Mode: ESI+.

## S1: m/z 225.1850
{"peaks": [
  {"mz": 55.0550, "intensity": 0.12, "label": "C4H7+"},
  {"mz": 57.0706, "intensity": 0.19, "label": "C4H9+"},
  {"mz": 67.0549, "intensity": 0.12, "label": "C5H7+"},
  {"mz": 69.0707, "intensity": 0.24, "label": "C5H9+"},
  {"mz": 71.0862, "intensity": 0.13, "label": "C5H11+"},
  {"mz": 81.0706, "intensity": 0.24, "label": "C6H9+"},
  {"mz": 83.0860, "intensity": 0.16, "label": "C6H11+"},
  {"mz": 95.0859, "intensity": 0.31, "label": "C7H11+"},
  {"mz": 97.1015, "intensity": 0.14, "label": "C7H13+"},
  {"mz": 105.0339, "intensity": 1.00},
  {"mz": 109.0653, "intensity": 0.13, "label": "C7H9O+"},
  {"mz": 109.1015, "intensity": 0.41, "label": "C8H13+"},
  {"mz": 113.0600, "intensity": 0.13, "label": "C6H9O2+"},
  {"mz": 123.1169, "intensity": 0.20, "label": "C9H15+"},
  {"mz": 127.0755, "intensity": 0.14, "label": "C7H11O2+"},
  {"mz": 137.0964, "intensity": 0.20, "label": "C9H13O+"},
  {"mz": 141.0914, "intensity": 0.14, "label": "C8H13O2+"},
  {"mz": 147.0443, "intensity": 0.18},
  {"mz": 151.1125, "intensity": 0.11, "label": "C10H15O+"},
  {"mz": 155.1069, "intensity": 0.16, "label": "C9H15O2+"},
  {"mz": 169.1227, "intensity": 0.12, "label": "C10H17O2+"},
  {"mz": 225.1833, "intensity": 0.19, "label": "C14H25O2+ precursor"}
]}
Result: Composition C14H25O2+; not identified further. Confidence 0.99. RT = 10.2 min

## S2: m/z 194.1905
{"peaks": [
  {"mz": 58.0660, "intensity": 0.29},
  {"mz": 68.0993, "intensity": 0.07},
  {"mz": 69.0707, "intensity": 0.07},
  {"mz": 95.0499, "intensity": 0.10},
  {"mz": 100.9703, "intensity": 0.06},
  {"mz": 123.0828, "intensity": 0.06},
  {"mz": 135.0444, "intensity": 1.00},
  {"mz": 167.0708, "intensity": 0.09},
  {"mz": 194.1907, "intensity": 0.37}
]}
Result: Best ion formula, uncertain: C13H24N+. A better scan would help confirm this. RT = 9.3 min

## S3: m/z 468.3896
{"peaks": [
  {"mz": 57.0706, "intensity": 0.28, "label": "C4H9+"},
  {"mz": 71.0861, "intensity": 0.26, "label": "C5H11+"},
  {"mz": 73.0656, "intensity": 0.06, "label": "C4H9O+"},
  {"mz": 74.0969, "intensity": 0.20},
  {"mz": 80.9485, "intensity": 0.03},
  {"mz": 85.1018, "intensity": 0.16, "label": "C6H13+"},
  {"mz": 89.0603, "intensity": 1.00},
  {"mz": 97.1014, "intensity": 0.03},
  {"mz": 99.1173, "intensity": 0.03},
  {"mz": 133.0860, "intensity": 0.41},
  {"mz": 177.1125, "intensity": 0.10},
  {"mz": 217.9684, "intensity": 0.14},
  {"mz": 283.1761, "intensity": 0.05, "label": "C12H27O7+"},
  {"mz": 334.4051, "intensity": 0.03}
]}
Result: [M+NH4]+ of C24H50O7; a weak lead is Hexaethylene glycol monododecyl ether, CCCCCCCCCCCCOCCOCCOCCOCCOCCOCCO or something close to it. Confidence 0.55. RT = 10.5 min.
Candidates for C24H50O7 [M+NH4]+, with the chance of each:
- Hexaethylene glycol monododecyl ether, CCCCCCCCCCCCOCCOCCOCCOCCOCCOCCO: 0.55
- something else: 0.45

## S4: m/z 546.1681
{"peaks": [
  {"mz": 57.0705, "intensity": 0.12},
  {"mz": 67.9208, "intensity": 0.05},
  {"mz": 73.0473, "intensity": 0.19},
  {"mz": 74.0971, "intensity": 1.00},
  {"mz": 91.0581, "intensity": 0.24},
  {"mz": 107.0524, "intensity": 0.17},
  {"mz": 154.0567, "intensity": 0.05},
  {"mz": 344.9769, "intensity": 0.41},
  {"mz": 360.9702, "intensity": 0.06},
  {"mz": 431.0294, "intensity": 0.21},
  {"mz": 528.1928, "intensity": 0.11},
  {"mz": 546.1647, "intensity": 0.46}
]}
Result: By mass alone: 74.0971 C4H12N+, 57.0705 C4H9+. RT = 9.3 min

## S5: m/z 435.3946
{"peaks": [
  {"mz": 57.0705, "intensity": 0.11, "label": "C4H9+"},
  {"mz": 69.0705, "intensity": 0.05, "label": "C5H9+"},
  {"mz": 71.0860, "intensity": 0.12, "label": "C5H11+"},
  {"mz": 74.0970, "intensity": 0.10, "label": "C4H12N+"},
  {"mz": 75.9534, "intensity": 0.04},
  {"mz": 85.1017, "intensity": 0.06, "label": "C6H13+"},
  {"mz": 89.0602, "intensity": 0.38},
  {"mz": 97.9644, "intensity": 0.05},
  {"mz": 109.1014, "intensity": 0.14, "label": "C8H13+"},
  {"mz": 133.0858, "intensity": 0.13},
  {"mz": 139.9660, "intensity": 0.05},
  {"mz": 146.0085, "intensity": 0.05},
  {"mz": 154.1227, "intensity": 1.00, "label": "C9H16NO+"},
  {"mz": 171.1493, "intensity": 0.50, "label": "C9H19N2O+"},
  {"mz": 186.2009, "intensity": 0.05}
]}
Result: Likely formula C27H50N2O2 ([M+H]+, ion C27H51N2O2+). Confidence 0.75. RT = 11.0 min

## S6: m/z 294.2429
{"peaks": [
  {"mz": 55.0550, "intensity": 0.28, "label": "C4H7+"},
  {"mz": 67.0549, "intensity": 0.68, "label": "C5H7+"},
  {"mz": 69.0705, "intensity": 0.56, "label": "C5H9+"},
  {"mz": 74.0970, "intensity": 0.27, "label": "C4H12N+"},
  {"mz": 79.0548, "intensity": 0.46, "label": "C6H7+"},
  {"mz": 81.0340, "intensity": 0.50, "label": "C5H5O+"},
  {"mz": 81.0705, "intensity": 0.72, "label": "C6H9+"},
  {"mz": 83.0862, "intensity": 0.32, "label": "C6H11+"},
  {"mz": 93.0704, "intensity": 0.61, "label": "C7H9+"},
  {"mz": 95.0497, "intensity": 0.57, "label": "C6H7O+"},
  {"mz": 95.0861, "intensity": 0.29, "label": "C7H11+"},
  {"mz": 97.1015, "intensity": 0.29, "label": "C7H13+"},
  {"mz": 105.0705, "intensity": 0.26, "label": "C8H9+"},
  {"mz": 107.0859, "intensity": 0.72, "label": "C8H11+"},
  {"mz": 109.1015, "intensity": 0.30, "label": "C8H13+"},
  {"mz": 125.0965, "intensity": 0.38, "label": "C8H13O+"},
  {"mz": 133.1013, "intensity": 0.34, "label": "C10H13+"},
  {"mz": 135.0803, "intensity": 0.30, "label": "C9H11O+"},
  {"mz": 151.1121, "intensity": 0.70, "label": "C10H15O+"},
  {"mz": 161.1329, "intensity": 0.25, "label": "C12H17+"},
  {"mz": 170.1176, "intensity": 0.91, "label": "C9H16NO2+"},
  {"mz": 277.2159, "intensity": 1.00}
]}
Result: Composition C18H32NO2+; not identified further. Confidence 0.93. RT = 9.8 min

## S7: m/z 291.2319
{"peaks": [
  {"mz": 57.0707, "intensity": 0.19, "label": "C4H9+"},
  {"mz": 71.0863, "intensity": 0.20, "label": "C5H11+"},
  {"mz": 81.0705, "intensity": 0.08, "label": "C6H9+"},
  {"mz": 83.0862, "intensity": 0.13, "label": "C6H11+"},
  {"mz": 85.1017, "intensity": 0.17, "label": "C6H13+"},
  {"mz": 89.0603, "intensity": 0.54},
  {"mz": 95.0860, "intensity": 0.08, "label": "C7H11+"},
  {"mz": 119.0860, "intensity": 0.17, "label": "C9H11+"},
  {"mz": 121.1014, "intensity": 0.10, "label": "C9H13+"},
  {"mz": 123.1169, "intensity": 0.19, "label": "C9H15+"},
  {"mz": 147.1172, "intensity": 0.08, "label": "C11H15+"},
  {"mz": 159.1174, "intensity": 0.08, "label": "C12H15+"},
  {"mz": 161.1326, "intensity": 0.14, "label": "C12H17+"},
  {"mz": 185.1324, "intensity": 0.10},
  {"mz": 189.1279, "intensity": 0.13, "label": "C13H17O+"},
  {"mz": 201.1654, "intensity": 0.07, "label": "C15H21+"},
  {"mz": 203.1430, "intensity": 0.41, "label": "C14H19O+"},
  {"mz": 217.1588, "intensity": 0.08, "label": "C15H21O+"},
  {"mz": 235.1696, "intensity": 0.48, "label": "C15H23O2+"},
  {"mz": 241.1953, "intensity": 0.14, "label": "C18H25+"},
  {"mz": 259.2056, "intensity": 0.51, "label": "C18H27O+"},
  {"mz": 291.2317, "intensity": 1.00, "label": "C19H31O2+ precursor"}
]}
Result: Likely formula C19H30O2 ([M+H]+, ion C19H31O2+). Confidence 0.79. RT = 9.9 min

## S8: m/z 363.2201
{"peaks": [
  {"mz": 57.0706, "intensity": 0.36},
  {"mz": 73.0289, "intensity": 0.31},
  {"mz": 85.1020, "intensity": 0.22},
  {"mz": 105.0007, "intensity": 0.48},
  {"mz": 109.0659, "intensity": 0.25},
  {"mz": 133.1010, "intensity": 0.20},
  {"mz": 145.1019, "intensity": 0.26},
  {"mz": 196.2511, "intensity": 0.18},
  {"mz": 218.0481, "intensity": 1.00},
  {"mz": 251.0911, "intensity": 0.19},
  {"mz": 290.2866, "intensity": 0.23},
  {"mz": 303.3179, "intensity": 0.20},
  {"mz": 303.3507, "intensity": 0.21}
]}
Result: By mass alone: 145.1019 C11H13+, 73.0289 C3H5O2+. RT = 10.1 min

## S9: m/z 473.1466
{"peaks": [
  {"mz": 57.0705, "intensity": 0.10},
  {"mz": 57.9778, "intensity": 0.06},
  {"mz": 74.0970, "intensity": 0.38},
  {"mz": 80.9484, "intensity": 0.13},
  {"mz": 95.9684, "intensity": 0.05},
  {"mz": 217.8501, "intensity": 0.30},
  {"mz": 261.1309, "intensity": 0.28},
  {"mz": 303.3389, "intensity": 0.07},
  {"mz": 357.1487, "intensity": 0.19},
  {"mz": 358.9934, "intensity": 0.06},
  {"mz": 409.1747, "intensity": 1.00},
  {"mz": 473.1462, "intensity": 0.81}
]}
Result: By mass alone: 74.0970 C4H12N+, 57.0705 C4H9+. RT = 10.1 min

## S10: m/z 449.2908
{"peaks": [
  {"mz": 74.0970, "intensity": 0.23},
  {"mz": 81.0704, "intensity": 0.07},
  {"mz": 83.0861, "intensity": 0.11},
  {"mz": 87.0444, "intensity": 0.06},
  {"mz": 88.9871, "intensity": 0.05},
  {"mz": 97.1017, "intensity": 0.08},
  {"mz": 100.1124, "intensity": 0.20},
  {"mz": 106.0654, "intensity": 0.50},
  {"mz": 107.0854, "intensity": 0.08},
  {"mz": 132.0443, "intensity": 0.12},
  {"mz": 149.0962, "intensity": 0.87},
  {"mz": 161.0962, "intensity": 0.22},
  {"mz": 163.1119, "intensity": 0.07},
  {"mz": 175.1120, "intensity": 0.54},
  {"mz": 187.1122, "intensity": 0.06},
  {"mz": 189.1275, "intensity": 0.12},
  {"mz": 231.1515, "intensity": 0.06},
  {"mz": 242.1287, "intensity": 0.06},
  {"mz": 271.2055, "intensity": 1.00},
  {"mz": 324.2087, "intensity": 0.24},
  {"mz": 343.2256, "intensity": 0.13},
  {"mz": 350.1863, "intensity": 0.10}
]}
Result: Likely formula C26H40O6 ([M+H]+, ion C26H41O6+). RT = 9.8 min

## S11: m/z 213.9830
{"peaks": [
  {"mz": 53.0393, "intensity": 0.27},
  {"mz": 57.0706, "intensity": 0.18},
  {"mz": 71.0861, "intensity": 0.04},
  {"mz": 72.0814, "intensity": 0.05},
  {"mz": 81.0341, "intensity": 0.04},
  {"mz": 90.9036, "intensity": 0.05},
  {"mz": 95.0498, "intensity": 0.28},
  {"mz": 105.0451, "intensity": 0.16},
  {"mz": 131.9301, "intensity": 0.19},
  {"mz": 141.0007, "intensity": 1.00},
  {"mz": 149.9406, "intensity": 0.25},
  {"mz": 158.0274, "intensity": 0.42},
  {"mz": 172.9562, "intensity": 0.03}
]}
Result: No annotation. RT = 8.8 min

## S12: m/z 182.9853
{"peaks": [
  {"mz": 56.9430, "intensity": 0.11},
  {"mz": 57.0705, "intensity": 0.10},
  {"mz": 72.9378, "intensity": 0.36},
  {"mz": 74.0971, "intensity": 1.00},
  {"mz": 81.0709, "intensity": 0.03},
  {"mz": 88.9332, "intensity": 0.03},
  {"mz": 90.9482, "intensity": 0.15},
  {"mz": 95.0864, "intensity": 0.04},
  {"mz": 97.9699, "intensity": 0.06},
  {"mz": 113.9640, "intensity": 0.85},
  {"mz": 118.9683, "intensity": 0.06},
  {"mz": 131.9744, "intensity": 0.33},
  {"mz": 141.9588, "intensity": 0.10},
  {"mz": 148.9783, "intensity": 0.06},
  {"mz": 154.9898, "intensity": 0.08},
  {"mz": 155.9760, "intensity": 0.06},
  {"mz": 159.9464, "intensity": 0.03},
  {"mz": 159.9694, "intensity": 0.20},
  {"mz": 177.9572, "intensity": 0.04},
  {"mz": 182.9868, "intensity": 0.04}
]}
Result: Reads as inorganic or metal-containing ion. Confidence 0.80. RT = 8.9 min

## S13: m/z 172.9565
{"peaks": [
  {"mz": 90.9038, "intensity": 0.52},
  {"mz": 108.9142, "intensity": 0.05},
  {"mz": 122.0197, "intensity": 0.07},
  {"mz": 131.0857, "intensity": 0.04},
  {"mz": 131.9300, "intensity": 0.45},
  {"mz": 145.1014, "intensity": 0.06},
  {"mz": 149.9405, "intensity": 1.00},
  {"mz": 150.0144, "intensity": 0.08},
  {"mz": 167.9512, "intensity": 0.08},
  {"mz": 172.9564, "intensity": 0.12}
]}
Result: Reads as inorganic or metal-containing ion. Confidence 0.80. RT = 8.8 min

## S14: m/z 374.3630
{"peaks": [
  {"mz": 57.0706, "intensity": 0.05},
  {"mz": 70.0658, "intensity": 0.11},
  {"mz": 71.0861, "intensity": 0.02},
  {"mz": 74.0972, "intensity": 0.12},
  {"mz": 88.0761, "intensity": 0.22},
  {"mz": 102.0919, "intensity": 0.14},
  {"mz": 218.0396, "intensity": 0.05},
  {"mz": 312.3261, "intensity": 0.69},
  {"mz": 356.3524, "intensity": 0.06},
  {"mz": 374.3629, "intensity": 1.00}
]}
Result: Composition C22H48NO3+; not identified further. RT = 9.2 min

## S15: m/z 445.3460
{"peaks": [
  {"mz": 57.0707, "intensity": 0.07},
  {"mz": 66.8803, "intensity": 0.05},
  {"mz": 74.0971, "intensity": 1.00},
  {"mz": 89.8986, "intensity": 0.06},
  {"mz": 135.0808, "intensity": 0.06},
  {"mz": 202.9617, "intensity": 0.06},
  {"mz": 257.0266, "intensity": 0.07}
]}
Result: Candidate ion formulas, none certain: C24H49N2O3S+ (50% of fragment height). By mass alone: 135.0808 C9H11O+, 74.0971 C4H12N+. RT = 9.2 min

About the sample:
Source given for the study: environmental samples
Acquired on: Q Exactive HF
Study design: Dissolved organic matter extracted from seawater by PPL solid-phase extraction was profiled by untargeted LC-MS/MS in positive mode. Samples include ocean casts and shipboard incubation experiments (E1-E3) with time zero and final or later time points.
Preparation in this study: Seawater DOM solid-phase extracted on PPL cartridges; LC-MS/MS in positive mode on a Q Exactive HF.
This injection: setting: incubation experiment E2; material: seawater dissolved organic matter; extract: PPL solid-phase extraction; method: LC-MS/MS positive mode, Q Exactive HF
Dataset: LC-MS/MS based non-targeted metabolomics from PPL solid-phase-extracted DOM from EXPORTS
Tags: DOM, LC-MS/MS
